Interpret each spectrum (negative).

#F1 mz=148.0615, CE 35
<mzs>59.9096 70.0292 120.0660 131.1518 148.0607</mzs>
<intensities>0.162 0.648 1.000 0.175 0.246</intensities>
<label>"" "C3H4NO- (loss of C2H6O3)" "C4H10NO3- (loss of CO)" "" "precursor"</label>
Best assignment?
Ion formula probably C5H10NO4-. Elutes at 2.4 min.

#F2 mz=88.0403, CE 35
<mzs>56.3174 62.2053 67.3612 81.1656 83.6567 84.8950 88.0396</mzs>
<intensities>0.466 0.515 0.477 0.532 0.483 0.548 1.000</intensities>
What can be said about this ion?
Ion formula C3H6NO2-; adduct and structure open. May be an in-source fragment. Much of the strong signal is not assigned to this ion. Elutes at 2.4 min.

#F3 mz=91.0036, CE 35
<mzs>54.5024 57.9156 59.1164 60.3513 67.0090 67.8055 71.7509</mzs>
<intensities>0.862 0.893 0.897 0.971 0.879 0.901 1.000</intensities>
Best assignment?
Ion formula probably C2H3O4-. This scan alone may not settle the call. Much of the strong signal is not assigned to this ion. Elutes at 2.3 min.

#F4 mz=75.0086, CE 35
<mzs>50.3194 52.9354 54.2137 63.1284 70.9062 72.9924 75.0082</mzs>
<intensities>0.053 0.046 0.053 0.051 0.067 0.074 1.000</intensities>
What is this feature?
Ion formula probably C2H3O3-. Elutes at 2.4 min.

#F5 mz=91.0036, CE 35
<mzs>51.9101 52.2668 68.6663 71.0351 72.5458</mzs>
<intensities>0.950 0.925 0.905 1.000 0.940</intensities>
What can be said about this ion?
Ion formula probably C2H3O4-. This scan alone may not settle the call. Much of the strong signal is not assigned to this ion. Elutes at 2.4 min.

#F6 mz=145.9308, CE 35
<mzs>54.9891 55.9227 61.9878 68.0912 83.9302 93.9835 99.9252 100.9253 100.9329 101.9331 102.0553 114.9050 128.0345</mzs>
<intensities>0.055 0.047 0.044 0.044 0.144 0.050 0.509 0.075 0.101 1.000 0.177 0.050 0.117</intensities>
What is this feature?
Likely inorganic or metal-containing ion. Elutes at 2.4 min.

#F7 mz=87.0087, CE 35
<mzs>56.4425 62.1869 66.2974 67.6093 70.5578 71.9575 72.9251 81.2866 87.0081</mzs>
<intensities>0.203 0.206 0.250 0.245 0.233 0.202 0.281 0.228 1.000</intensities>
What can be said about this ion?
Ion formula probably C3H3O3-. This scan alone may not settle the call. Much of the strong signal is not assigned to this ion. Elutes at 2.4 min.

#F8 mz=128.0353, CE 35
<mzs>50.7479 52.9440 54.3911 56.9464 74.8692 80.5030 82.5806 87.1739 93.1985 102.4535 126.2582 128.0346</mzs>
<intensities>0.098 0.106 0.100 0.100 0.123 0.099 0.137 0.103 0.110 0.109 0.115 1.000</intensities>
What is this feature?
Ion formula C5H6NO3-; adduct and structure open. This scan alone may not settle the call. Elutes at 2.3 min.

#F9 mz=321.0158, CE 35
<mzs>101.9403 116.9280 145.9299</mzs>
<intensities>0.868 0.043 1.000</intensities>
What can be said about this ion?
Likely inorganic or metal-containing ion. Elutes at 2.4 min.

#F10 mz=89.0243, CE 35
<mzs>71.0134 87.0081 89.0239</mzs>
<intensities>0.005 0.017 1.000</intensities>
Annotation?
[M-H]- of C3H6O3, probably Lactic acid, CC(O)C(=O)O. Elutes at 2.4 min.

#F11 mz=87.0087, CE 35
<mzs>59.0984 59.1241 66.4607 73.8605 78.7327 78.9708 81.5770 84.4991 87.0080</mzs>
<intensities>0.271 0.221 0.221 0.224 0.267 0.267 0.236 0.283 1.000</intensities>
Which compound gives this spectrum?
Ion formula probably C3H3O3-. This scan alone may not settle the call. Much of the strong signal is not assigned to this ion. Elutes at 2.3 min.

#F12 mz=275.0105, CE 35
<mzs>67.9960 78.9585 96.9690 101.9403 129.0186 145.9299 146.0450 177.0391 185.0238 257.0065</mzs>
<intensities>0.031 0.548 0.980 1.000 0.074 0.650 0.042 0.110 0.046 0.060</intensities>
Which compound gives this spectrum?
Likely inorganic or metal-containing ion. Elutes at 2.3 min.

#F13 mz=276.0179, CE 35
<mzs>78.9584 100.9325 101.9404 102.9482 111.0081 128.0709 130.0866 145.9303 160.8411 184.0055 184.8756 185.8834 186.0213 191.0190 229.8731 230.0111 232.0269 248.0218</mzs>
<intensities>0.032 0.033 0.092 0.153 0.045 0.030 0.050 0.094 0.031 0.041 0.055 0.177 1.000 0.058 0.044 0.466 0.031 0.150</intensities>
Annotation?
Mass differences fit CO to 248.0218, CH2O2 to 230.0111. Elutes at 2.4 min.

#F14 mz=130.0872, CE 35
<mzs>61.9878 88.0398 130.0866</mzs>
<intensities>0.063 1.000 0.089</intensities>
<label>"" "C3H6NO2- (loss of C3H6)" "precursor"</label>
Annotation?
Ion C6H12NO2-, likely [M-H]- of C6H13NO2; structure open. This scan alone may not settle the call. The spectrum may be mixed. Elutes at 2.4 min.

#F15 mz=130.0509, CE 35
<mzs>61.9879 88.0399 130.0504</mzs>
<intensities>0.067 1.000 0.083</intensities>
<label>"" "C3H6NO2- (loss of C2H2O)" "precursor"</label>
Best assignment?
[M-H]- of C5H9NO3, probably N-acetylalanine, CC(=O)NC(C)C(=O)O. Elutes at 2.4 min.
Chance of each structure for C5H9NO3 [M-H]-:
- N-acetylalanine, CC(=O)NC(C)C(=O)O, p=0.78
- other, p=0.22

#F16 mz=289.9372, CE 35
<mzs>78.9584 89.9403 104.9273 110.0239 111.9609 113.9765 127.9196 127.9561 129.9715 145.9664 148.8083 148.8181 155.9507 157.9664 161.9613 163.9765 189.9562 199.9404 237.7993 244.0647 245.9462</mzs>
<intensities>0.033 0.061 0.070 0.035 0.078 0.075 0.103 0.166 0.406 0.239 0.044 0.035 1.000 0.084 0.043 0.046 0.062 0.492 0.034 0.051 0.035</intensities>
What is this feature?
Likely inorganic or metal-containing ion. Elutes at 2.5 min.

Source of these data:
Organism: Homo sapiens
Acquired on: Thermo Fusion Tribrid Orbitrap
Material: colon biopsy
Treatment: before FMT-AID
Clinical group: ulcerative colitis
This injection: chromatography: Reversed phase; ACQUITY UPLC CSH C18 (100 x 1 mm, 1.7 um); sample source: Biopsy; factor: Pre-FMT
Title: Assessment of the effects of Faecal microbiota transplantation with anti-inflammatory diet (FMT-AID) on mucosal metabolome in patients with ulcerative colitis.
